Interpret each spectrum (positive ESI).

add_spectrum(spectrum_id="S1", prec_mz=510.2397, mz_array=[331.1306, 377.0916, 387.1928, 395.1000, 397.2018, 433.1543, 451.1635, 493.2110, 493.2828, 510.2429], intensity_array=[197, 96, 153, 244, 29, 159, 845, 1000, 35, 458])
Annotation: Formula candidates: C31H32N3O4+ 0.25. Retention time: 51 s.

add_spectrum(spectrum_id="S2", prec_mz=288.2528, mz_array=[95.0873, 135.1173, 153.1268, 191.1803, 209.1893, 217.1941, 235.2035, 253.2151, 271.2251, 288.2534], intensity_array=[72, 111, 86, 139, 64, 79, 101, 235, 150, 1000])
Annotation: Tentatively Lauryl diethanolamide, CCCCCCCCCCCC(=O)N(CCO)CCO or a related isomer (C16H33NO3, [M+H]+). Retention time: 53 s.
Peak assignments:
135.1173 C10H15+
153.1268 C10H17O+
191.1803 C14H23+ (C2H11NO3 lost)
209.1893 C14H25O+ (C2H9NO2 lost)
217.1941 C16H25+ (H9NO3 lost)
253.2151 C16H29O2+ (H2O + NH3 lost)
271.2251 C16H31O3+ (NH3 lost)
288.2534 C16H34NO3+ precursor
Possible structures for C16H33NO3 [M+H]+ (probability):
Lauryl diethanolamide, CCCCCCCCCCCC(=O)N(CCO)CCO (62%)
something else (38%)

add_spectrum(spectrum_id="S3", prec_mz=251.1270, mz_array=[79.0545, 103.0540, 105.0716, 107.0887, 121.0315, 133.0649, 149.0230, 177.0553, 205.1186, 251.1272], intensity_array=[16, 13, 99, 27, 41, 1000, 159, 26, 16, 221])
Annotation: Ion C14H19O4+, likely [M+H]+ of C14H18O4; structure open. Retention time: 56 s.
Peak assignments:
133.0649 C9H9O+
149.0230 C8H5O3+
251.1272 C14H19O4+ precursor

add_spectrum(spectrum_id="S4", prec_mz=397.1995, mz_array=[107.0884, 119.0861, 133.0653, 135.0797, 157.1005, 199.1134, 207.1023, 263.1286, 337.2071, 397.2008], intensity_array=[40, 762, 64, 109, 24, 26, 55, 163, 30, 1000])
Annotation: Composition C24H29O5+; not identified further. Retention time: 56 s.
Peak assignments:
119.0861 C9H11+
133.0653 C9H9O+
135.0797 C9H11O+
207.1023 C12H15O3+
263.1286 C15H19O4+
397.2008 C24H29O5+ precursor
Possible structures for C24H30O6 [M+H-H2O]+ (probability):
Dimethyldibenzylidene sorbitol, Cc1ccc(C2OC3COC(c4ccc(C)c(C)c4)OC3C(C(O)CO)O2)cc1C (21%)
Cc1ccc(C)c(C2OC3COC(c4cc(C)ccc4C)OC3C(C(O)CO)O2)c1 (4%)
something else (75%)

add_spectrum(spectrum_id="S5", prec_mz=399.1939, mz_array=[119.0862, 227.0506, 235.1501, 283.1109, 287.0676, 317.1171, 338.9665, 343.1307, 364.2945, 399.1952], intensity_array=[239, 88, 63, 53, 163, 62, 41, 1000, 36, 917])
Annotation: Precursor loses C4H8 to 343.1307. By mass alone: 119.0862 C9H11+. Retention time: 56 s.

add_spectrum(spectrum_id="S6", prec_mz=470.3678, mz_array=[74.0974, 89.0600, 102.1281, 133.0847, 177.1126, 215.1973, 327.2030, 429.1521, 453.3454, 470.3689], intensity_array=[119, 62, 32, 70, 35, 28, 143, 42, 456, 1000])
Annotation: Ion formula probably C23H52NO8+. Retention time: 57 s.

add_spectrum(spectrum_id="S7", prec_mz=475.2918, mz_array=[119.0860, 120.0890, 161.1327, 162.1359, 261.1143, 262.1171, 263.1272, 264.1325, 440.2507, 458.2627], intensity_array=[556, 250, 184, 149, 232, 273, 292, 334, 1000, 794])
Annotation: Formula candidates: C23H40N4NaO5+ 0.14. By mass alone: 161.1327 C12H17+, 119.0860 C9H11+. Retention time: 57 s.

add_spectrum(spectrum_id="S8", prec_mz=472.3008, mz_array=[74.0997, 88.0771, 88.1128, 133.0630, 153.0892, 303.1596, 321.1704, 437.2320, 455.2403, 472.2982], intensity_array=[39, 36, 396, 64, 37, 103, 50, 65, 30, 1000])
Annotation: By mass alone: 88.1128 C5H14N+. Retention time: 59 s.

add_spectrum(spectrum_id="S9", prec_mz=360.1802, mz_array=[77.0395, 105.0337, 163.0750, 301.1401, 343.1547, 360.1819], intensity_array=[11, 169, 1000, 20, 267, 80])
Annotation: Tentatively Di(propylene glycol) dibenzoate, CC(COCC(C)OC(=O)c1ccccc1)OC(=O)c1ccccc1 or a related isomer (C20H22O5, [M+NH4]+). Retention time: 61 s.
Peak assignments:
105.0337 C7H5O+
163.0750 C10H11O2+
343.1547 C20H23O5+ (NH3 lost)
360.1819 C20H26NO5+ precursor
Possible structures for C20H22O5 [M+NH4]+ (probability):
Di(propylene glycol) dibenzoate, CC(COCC(C)OC(=O)c1ccccc1)OC(=O)c1ccccc1 (40%)
3-(3-benzoyloxypropoxy)propyl benzoate, O=C(OCCCOCCCOC(=O)c1ccccc1)c1ccccc1 (8%)
2-(2-benzoyloxypropoxy)propyl benzoate, CC(COC(=O)c1ccccc1)OCC(C)OC(=O)c1ccccc1 (4%)
2-(1-benzoyloxypropan-2-yloxy)propyl benzoate, CC(COC(=O)c1ccccc1)OC(C)COC(=O)c1ccccc1 (3%)
something else (45%)

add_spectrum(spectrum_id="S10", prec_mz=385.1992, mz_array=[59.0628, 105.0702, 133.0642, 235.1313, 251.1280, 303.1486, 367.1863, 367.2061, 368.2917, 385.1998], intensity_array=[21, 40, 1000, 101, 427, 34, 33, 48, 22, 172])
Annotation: Ion C23H29O5+, likely [M+H]+ of C23H28O5; structure open. Retention time: 61 s.
Peak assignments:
105.0702 C8H9+
133.0642 C9H9O+
235.1313 C14H19O3+
251.1280 C14H19O4+
385.1998 C23H29O5+ precursor

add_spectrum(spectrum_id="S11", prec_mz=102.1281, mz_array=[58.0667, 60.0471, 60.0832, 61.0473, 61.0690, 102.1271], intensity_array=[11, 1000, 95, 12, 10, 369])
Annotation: Ion formula probably C6H16N+. Retention time: 66 s.

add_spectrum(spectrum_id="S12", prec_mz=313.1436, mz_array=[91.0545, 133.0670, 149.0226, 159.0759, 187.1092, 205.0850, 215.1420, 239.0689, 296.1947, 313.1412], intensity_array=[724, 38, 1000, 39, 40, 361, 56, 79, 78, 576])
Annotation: Likely Benzyl butyl phthalate, CCCCOC(=O)c1ccccc1C(=O)OCc1ccccc1 or a close isomer (C19H20O4, [M+H]+). Retention time: 67 s.
Peak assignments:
91.0545 C7H7+
149.0226 C8H5O3+
205.0850 C12H13O3+
215.1420 C15H19O+ (C4H2O3 lost)
239.0689 C15H11O3+ (C4H10O lost)
313.1412 C19H21O4+ precursor
Possible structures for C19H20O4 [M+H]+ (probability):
Benzyl butyl phthalate, CCCCOC(=O)c1ccccc1C(=O)OCc1ccccc1 (44%)
something else (56%)

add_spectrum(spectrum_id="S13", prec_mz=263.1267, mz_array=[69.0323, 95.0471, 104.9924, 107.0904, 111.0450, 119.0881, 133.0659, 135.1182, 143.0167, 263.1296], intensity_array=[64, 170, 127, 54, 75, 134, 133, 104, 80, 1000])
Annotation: Ion formula probably C15H19O4+. Retention time: 69 s.

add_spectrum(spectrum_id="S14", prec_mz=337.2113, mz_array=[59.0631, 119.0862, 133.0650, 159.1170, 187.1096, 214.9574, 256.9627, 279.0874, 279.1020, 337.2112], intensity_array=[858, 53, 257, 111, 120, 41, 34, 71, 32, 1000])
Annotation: By mass alone: 159.1170 C12H15+, 119.0862 C9H11+. Retention time: 69 s.

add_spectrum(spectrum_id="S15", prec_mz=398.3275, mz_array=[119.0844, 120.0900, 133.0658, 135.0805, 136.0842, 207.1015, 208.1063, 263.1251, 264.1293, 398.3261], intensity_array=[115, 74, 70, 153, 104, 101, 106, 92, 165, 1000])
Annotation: Ion formula probably C23H44NO4+. Retention time: 71 s.

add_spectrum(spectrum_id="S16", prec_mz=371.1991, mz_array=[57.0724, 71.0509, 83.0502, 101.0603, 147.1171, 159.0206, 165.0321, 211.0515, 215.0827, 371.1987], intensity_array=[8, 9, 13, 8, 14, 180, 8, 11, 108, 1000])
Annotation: Reads as metal adduct ion. Retention time: 76 s.

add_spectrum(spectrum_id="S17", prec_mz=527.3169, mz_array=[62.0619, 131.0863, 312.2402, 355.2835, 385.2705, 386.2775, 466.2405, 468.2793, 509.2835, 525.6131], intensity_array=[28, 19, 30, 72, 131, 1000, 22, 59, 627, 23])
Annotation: Formula candidates: C23H47N2O11+ 0.09. Retention time: 84 s.

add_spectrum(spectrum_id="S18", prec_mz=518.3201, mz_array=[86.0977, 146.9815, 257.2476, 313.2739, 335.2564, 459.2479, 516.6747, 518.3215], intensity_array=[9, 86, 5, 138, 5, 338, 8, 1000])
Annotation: A weak lead: LPC 16:0, C24H50NO7P, [M+Na]+. Retention time: 86 s.
Peak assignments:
146.9815 C2H5NaO4P+
313.2739 C19H37O3+
459.2479 C21H41NaO7P+ (C3H9N lost)
518.3215 C24H50NNaO7P+ precursor

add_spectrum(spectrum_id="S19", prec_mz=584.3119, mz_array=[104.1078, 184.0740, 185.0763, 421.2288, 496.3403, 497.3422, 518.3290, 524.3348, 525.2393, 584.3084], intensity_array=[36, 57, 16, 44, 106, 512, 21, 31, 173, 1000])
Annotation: Precursor loses C3H9N to 525.2393. By mass alone: 104.1078 C5H14NO+. Retention time: 92 s.

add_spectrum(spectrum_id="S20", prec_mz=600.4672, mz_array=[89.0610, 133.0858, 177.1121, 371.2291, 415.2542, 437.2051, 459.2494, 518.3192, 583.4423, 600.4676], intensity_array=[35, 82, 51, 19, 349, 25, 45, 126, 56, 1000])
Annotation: Tentatively Polidocanol, CCCCCCCCCCCCOCCOCCOCCOCCOCCOCCOCCOCCOCCO or a related isomer (C30H62O10, [M+NH4]+). Likely class: Organooxygen compounds. Retention time: 92 s.
Peak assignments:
133.0858 C6H13O3+
177.1121 C8H17O4+
371.2291 C16H35O9+
415.2542 C18H39O10+
583.4423 C30H63O10+ (NH3 lost)
600.4676 C30H66NO10+ precursor
Possible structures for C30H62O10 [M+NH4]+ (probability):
Polidocanol, CCCCCCCCCCCCOCCOCCOCCOCCOCCOCCOCCOCCOCCO (66%)
CCCCCCCCCCC(C)OCCOCCOCCOCCOCCOCCOCCOCCOCCO (in silico) (3%)
something else (31%)

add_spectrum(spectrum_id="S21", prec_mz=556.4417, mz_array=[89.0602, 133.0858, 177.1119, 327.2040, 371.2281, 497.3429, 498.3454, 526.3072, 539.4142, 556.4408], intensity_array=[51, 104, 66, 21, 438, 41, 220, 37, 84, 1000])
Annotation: Tentatively Octaethylene glycol monododecyl ether, CCCCCCCCCCCCOCCOCCOCCOCCOCCOCCOCCOCCO or a related isomer (C28H58O9, [M+NH4]+). Retention time: 94 s.
Peak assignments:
89.0602 C4H9O2+
133.0858 C6H13O3+
177.1119 C8H17O4+
371.2281 C16H35O9+
539.4142 C28H59O9+ (NH3 lost)
556.4408 C28H62NO9+ precursor
Possible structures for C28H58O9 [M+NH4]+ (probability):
Octaethylene glycol monododecyl ether, CCCCCCCCCCCCOCCOCCOCCOCCOCCOCCOCCOCCO (60%)
CCCCCCCCCCC(C)OCCOCCOCCOCCOCCOCCOCCOCCO (in silico) (4%)
something else (36%)

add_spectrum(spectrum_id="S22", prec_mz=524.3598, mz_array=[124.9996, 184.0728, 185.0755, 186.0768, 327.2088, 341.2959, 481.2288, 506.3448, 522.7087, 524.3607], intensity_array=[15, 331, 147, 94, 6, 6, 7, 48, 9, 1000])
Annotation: Ion formula probably C26H53NO7P+. The selected precursor is its M+2 isotope peak. Retention time: 96 s.

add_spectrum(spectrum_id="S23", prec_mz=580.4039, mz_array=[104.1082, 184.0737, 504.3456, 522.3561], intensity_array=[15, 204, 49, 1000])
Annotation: Ion formula probably C27H59NNaO10+. This ion alone may not settle the call. Retention time: 100 s.

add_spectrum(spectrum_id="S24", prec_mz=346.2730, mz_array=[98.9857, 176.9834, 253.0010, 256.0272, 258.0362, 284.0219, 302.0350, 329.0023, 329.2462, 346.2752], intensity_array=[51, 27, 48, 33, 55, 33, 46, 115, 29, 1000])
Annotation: Ion formula probably C22H36NO2+. Retention time: 101 s.

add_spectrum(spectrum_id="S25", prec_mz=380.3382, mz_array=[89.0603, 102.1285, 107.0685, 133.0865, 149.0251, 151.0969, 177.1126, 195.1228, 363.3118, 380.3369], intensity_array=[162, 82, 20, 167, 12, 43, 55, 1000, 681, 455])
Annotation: Likely 3,6,9,12-Tetraoxatetracosan-1-ol, CCCCCCCCCCCCOCCOCCOCCOCCO or a close isomer (C20H42O5, [M+NH4]+). Retention time: 106 s.
Peak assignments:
151.0969 C6H15O4+
195.1228 C8H19O5+
363.3118 C20H43O5+ (NH3 lost)
380.3369 C20H46NO5+ precursor
Possible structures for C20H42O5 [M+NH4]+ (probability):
3,6,9,12-Tetraoxatetracosan-1-ol, CCCCCCCCCCCCOCCOCCOCCOCCO (79%)
2-[2-[2-[2-(3-methylundecoxy)ethoxy]ethoxy]ethoxy]ethanol, CCCCCCCCC(C)CCOCCOCCOCCOCCO (4%)
something else (17%)

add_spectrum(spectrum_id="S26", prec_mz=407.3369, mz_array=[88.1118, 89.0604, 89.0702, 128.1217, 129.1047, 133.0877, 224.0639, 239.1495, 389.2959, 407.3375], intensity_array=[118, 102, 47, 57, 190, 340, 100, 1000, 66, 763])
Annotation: Ion formula probably C22H47O6+. This ion alone may not settle the call. Retention time: 106 s.
Peak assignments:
239.1495 C10H23O6+
407.3375 C22H47O6+ precursor

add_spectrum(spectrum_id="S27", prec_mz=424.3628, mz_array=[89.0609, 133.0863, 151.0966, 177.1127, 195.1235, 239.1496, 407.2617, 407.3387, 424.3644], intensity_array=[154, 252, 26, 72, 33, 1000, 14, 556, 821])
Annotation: Likely Laureth-5, CCCCCCCCCCCCOCCOCCOCCOCCOCCO or a close isomer (C22H46O6, [M+NH4]+). Retention time: 106 s.
Peak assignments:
239.1496 C10H23O6+
407.3387 C22H47O6+ (NH3 lost)
424.3644 C22H50NO6+ precursor
Possible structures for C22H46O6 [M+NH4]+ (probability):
Laureth-5, CCCCCCCCCCCCOCCOCCOCCOCCOCCO (78%)
CCCCCCCCCCC(C)OCCOCCOCCOCCOCCO (4%)
something else (18%)

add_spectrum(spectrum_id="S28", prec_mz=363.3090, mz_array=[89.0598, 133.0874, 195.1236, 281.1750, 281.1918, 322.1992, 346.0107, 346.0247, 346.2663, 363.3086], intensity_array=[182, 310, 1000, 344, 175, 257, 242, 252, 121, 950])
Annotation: Composition C20H43O5+; not identified further. A better scan would help confirm this. Retention time: 109 s.

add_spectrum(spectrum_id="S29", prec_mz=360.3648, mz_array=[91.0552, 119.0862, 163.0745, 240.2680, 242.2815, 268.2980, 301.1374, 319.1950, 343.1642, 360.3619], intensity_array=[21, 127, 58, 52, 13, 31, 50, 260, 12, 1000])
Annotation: Ion formula probably C25H46N+. Retention time: 111 s.

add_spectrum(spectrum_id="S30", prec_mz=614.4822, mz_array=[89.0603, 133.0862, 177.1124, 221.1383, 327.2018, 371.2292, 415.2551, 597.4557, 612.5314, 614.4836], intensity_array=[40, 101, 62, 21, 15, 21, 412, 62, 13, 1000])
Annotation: Ion C31H68NO10+, likely [M+NH4]+ of C31H64O10; structure open. Retention time: 113 s.
Peak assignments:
89.0603 C4H9O2+
133.0862 C6H13O3+
177.1124 C8H17O4+
221.1383 C10H21O5+
371.2292 C16H35O9+
415.2551 C18H39O10+
597.4557 C31H65O10+ (NH3 lost)
614.4836 C31H68NO10+ precursor
Possible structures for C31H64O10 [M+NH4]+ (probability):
CCCCCCCCCCCCCOCCOCCOCCOCCOCCOCCOCCOCCOCCO (5%)
CCCCCCCC(CCCCC)OCCOCCOCCOCCOCCOCCOCCOCCOCCO (5%)
CCCCCCCCCCCC(C)OCCOCCOCCOCCOCCOCCOCCOCCOCCO (in silico) (3%)
something else (87%)

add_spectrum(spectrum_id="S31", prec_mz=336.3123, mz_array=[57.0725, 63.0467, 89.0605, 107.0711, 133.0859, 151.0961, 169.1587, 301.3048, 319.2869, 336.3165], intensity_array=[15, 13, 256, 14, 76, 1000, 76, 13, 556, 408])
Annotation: Likely Triethylene Glycol Monododecyl Ether, CCCCCCCCCCCCOCCOCCOCCO or a close isomer (C18H38O4, [M+NH4]+). Retention time: 116 s.
Peak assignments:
151.0961 C6H15O4+
169.1587 C11H21O+
Possible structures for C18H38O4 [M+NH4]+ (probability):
Triethylene Glycol Monododecyl Ether, CCCCCCCCCCCCOCCOCCOCCO (80%)
2-[2-[2-(10-methylundecoxy)ethoxy]ethoxy]ethanol, CC(C)CCCCCCCCCOCCOCCOCCO (3%)
something else (17%)

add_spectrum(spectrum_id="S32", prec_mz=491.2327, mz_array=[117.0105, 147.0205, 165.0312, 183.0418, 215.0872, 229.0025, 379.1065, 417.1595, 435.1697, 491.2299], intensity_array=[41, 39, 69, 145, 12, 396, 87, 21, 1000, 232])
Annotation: Ion formula probably C23H41O7P2+. Likely class: Benzene and substituted derivatives. Retention time: 117 s.
Peak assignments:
165.0312 C5H10O4P+
229.0025 C5H11O6P2+
379.1065 C15H25O7P2+
435.1697 C19H33O7P2+ (C4H8 lost)
491.2299 C23H41O7P2+ precursor

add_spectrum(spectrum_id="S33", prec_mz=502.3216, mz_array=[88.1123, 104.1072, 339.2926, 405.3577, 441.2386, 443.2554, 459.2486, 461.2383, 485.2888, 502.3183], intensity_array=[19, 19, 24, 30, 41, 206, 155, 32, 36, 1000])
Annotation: By mass alone: 104.1072 C5H14NO+, 88.1123 C5H14N+. Retention time: 117 s.

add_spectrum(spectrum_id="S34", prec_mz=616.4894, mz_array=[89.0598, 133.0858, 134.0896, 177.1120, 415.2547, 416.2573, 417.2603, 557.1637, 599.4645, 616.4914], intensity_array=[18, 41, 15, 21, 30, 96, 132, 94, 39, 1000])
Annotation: Precursor loses NH3 to 599.4645. By mass alone: 89.0598 C4H9O2+. Retention time: 118 s.

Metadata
This injection: run type: pooled QC
Title: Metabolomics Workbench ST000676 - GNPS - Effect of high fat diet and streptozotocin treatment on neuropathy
